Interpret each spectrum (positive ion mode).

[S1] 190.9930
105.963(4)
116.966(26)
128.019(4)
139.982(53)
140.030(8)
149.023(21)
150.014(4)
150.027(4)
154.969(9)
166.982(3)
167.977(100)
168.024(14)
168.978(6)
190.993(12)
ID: Likely inorganic or metal-containing ion. (p = 0.80). tR 201 s.

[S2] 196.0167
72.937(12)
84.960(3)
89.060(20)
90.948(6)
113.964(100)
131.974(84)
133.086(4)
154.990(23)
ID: Probably not a sample metabolite as such: iron adduct ion, FeC6H10N3O+. (p = 0.73). tR 202 s.

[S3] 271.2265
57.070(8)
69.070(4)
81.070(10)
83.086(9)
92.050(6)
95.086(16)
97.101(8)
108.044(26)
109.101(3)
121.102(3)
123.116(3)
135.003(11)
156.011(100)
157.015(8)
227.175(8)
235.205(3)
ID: Composition C16H31O3+; not identified further. This scan alone may not settle the call. Some main peaks are unassigned, so the spectrum may be mixed. tR 203 s.

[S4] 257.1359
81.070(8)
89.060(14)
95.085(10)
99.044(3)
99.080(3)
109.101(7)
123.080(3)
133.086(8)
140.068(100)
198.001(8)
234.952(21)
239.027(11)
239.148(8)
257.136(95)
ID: Tentative composition C11H22NaO5+. Another ion of the same compound would help confirm this. tR 203 s.

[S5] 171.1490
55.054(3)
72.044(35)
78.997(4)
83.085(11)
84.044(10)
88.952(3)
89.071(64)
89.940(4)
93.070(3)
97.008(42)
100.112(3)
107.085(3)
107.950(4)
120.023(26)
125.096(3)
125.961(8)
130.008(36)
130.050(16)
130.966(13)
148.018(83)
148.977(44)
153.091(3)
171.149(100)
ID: Composition C9H19N2O+; not identified further. This scan alone may not settle the call. Some main peaks are unassigned, so the spectrum may be mixed. tR 203 s.

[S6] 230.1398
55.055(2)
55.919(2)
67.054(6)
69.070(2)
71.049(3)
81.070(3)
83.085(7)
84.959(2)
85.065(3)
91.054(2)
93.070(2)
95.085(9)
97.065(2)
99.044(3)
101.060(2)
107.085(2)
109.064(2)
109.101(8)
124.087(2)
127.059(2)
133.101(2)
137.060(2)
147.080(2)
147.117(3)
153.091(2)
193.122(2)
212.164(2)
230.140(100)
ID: Fragments with one fitting formula: 124.087 C6H10N3+, 109.101 C8H13+, 107.085 C8H11+, 101.060 C5H9O2+, 99.044 C5H7O2+, 95.085 C7H11+, 93.070 C7H9+, 85.065 C5H9O+, 83.085 C6H11+, 81.070 C6H9+, 71.049 C4H7O+, 69.070 C5H9+, 67.054 C5H7+, 55.055 C4H7+. Candidate ion formulas, none certain: C11H20NO4+ (score 0.26, explains 88%); C12H16N5+ (score 0.21, explains 61%). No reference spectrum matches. tR 203 s.

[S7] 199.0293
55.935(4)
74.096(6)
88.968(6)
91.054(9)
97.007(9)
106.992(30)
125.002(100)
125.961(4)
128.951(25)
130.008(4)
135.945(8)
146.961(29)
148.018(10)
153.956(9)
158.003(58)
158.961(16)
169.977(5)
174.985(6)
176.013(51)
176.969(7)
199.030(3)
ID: Formula: undetermined. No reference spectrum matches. tR 204 s.

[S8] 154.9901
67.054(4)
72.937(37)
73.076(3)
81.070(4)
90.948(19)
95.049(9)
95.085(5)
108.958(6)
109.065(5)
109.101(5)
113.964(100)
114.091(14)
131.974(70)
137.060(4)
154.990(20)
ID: Likely inorganic or metal-containing ion. (p = 0.80). tR 205 s.

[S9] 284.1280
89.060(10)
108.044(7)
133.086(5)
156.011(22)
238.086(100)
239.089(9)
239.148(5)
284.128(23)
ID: Ion C17H18NO3+, likely [M+H]+ of C17H17NO3; structure open. (p = 0.75). tR 205 s.
Fragment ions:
  284.128: precursor
  238.086: C15H12NO2+ (C2H6O lost)
  108.044: C6H6NO+ (C11H12O2 lost)

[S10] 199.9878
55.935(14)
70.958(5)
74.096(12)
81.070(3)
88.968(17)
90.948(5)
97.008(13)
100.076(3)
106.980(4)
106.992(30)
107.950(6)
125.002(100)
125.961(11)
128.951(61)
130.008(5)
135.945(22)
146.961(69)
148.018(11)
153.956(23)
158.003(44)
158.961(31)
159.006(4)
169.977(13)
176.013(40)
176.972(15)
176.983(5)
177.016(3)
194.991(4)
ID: Probably not a sample metabolite as such: iron adduct ion, FeC5H8N2O3+. (p = 0.95). tR 205 s.

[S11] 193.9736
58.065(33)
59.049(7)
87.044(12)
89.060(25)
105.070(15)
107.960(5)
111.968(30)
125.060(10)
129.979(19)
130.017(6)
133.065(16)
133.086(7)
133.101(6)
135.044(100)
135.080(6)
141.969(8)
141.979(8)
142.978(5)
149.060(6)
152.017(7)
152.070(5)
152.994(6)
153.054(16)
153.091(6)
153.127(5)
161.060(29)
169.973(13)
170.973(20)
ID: Formula: undetermined. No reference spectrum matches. tR 207 s.

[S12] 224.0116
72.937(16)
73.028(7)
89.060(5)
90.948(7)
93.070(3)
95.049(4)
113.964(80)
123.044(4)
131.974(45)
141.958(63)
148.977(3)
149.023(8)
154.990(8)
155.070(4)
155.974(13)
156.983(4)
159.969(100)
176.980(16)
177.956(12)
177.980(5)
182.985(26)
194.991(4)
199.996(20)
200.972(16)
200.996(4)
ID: Likely inorganic or metal-containing ion. (p = 0.80). tR 208 s.

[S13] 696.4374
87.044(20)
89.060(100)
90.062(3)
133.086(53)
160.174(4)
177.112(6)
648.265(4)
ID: Likely HO-PEG15-OH, OCCOCCOCCOCCOCCOCCOCCOCCOCCOCCOCCOCCOCCOCCOCCO (C30H62O16, [M+NH4]+). Class: Organooxygen compounds. (p = 0.88). tR 209 s.
Possible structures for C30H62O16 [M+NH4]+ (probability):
  HO-PEG15-OH, OCCOCCOCCOCCOCCOCCOCCOCCOCCOCCOCCOCCOCCOCCOCCO: 0.88
  not listed: 0.12
Fragment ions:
  177.112: C8H17O4+ (piece *CCOCCOCCOCCO)
  133.086: C6H13O3+ (piece *CCOCCOCCO)
  89.060: C4H9O2+ (piece *CCOCCO)
  87.044: C4H7O2+

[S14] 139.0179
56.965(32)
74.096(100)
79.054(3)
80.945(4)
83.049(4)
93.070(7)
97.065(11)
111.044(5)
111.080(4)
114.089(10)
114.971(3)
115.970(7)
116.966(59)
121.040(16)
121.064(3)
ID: Formula: undetermined. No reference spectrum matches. tR 209 s.

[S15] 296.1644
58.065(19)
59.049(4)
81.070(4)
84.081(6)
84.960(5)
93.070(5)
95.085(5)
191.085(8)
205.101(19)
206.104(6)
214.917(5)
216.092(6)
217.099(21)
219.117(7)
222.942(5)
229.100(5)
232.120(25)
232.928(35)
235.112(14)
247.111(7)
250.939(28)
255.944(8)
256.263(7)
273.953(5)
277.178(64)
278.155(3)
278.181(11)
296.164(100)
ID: Mass differences fit C3H9NO2 to 205.101. Fragments with one fitting formula: 95.085 C7H11+, 93.070 C7H9+, 84.081 C5H10N+, 81.070 C6H9+, 59.049 C3H7O+, 58.065 C3H8N+. Formula: undetermined. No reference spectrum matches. tR 210 s.

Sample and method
Instrument: Q Exactive
Study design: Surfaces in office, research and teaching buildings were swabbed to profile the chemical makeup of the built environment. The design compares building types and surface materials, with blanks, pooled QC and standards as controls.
Run type: standard
Method: C18 positive ESI Q Exactive Plus
Study: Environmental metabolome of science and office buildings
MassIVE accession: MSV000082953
